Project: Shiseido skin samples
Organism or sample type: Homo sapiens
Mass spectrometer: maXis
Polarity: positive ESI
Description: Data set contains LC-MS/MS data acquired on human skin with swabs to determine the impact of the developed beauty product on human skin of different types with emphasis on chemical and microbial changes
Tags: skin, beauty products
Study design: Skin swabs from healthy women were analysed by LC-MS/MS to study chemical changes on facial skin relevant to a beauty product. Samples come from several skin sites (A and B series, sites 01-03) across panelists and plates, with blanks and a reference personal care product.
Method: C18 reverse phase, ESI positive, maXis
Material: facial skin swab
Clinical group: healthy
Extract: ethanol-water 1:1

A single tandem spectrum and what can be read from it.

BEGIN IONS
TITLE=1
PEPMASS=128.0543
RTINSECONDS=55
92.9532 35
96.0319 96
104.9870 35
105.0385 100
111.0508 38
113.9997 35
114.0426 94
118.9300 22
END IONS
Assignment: Best ion formula, uncertain: C6H10NS+. A better scan would help confirm this. Some main peaks are unassigned, so the spectrum may be mixed.
